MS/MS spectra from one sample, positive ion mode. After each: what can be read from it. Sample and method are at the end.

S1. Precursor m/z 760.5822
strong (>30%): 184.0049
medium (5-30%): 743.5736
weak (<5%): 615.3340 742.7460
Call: The ion is C42H83NO8P+. This scan alone may not settle the call. Some main peaks are unassigned, so the spectrum may be mixed. It comes off at 4940 s.

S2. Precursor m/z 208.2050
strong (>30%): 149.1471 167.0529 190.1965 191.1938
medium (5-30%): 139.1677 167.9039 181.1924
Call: Tentative composition C14H26N+. Some main peaks are unassigned, so the spectrum may be mixed. It comes off at 4850 s.

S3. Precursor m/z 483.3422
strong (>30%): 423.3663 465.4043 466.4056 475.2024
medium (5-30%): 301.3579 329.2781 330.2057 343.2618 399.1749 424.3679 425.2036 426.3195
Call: The ion is C29H48NaO4+. This scan alone may not settle the call. It comes off at 5132 s.

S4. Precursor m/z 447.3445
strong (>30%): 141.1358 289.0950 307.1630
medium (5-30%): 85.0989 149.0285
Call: Tentative composition C28H47O4+. This scan alone may not settle the call. Some main peaks are unassigned, so the spectrum may be mixed. It comes off at 4726 s.

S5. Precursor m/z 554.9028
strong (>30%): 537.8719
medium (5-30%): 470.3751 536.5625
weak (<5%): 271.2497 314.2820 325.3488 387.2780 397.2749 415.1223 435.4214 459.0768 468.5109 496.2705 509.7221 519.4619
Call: Reads as inorganic or metal-containing ion. This scan alone may not settle the call. It comes off at 5003 s.

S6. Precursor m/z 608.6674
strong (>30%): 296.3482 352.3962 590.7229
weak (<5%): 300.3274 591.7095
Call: Tentative composition C41H86NO+. Some main peaks are unassigned, so the spectrum may be mixed. It comes off at 5302 s.

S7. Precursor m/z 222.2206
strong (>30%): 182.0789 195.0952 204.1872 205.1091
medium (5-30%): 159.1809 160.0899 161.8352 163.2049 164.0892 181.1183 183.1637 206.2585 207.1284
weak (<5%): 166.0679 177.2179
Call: Tentative composition C15H28N+. Some main peaks are unassigned, so the spectrum may be mixed. It comes off at 5134 s.

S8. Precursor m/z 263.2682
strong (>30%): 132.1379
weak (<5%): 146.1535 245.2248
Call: Tentative composition C14H35N2O2+. It comes off at 5110 s.
Fragment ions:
- 132.1379: C7H18NO+

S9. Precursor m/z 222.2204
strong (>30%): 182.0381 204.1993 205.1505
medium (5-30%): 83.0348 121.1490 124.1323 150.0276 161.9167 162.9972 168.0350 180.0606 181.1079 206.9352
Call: Tentative composition C15H28N+. This scan alone may not settle the call. Some main peaks are unassigned, so the spectrum may be mixed. It comes off at 5207 s.

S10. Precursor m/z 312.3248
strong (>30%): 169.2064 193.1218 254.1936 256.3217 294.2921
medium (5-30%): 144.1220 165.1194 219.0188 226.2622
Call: Tentative composition C20H42NO+. Some main peaks are unassigned, so the spectrum may be mixed. It comes off at 5336 s.

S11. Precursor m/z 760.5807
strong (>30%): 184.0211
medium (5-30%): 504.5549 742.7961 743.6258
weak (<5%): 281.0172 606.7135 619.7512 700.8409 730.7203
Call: Tentative composition C42H83NO8P+. It comes off at 5062 s.

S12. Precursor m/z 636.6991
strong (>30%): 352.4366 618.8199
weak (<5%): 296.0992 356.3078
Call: Tentative composition C43H90NO+. Some main peaks are unassigned, so the spectrum may be mixed. It comes off at 5376 s.

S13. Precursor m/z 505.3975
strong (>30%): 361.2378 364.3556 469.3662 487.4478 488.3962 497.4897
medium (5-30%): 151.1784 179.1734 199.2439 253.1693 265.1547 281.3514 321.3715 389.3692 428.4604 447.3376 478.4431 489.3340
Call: Tentative composition C30H53N2O4+. It comes off at 4663 s.

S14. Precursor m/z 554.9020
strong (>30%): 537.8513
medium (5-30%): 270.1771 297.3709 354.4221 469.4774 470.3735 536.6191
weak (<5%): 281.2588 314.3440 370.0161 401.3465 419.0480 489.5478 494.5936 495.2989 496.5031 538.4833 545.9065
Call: Reads as inorganic or metal-containing ion. This scan alone may not settle the call. It comes off at 5133 s.

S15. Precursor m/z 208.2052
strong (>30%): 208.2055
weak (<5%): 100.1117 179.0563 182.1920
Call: C14H26N+; most likely C14H25N as [M+H]+. No structure assigned. It comes off at 4980 s.

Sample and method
Organism or sample type: Homo sapiens
Instrument: LTQ Orbitrap Velos
Sample: treatment: icMERS-CoV infection; method: lipidomics, positive mode, HSS T3 column, LTQ Orbitrap Velos; material: primary human microvascular endothelial cells; extract: MPLEx chloroform phase (lipids); time: 12 h
Data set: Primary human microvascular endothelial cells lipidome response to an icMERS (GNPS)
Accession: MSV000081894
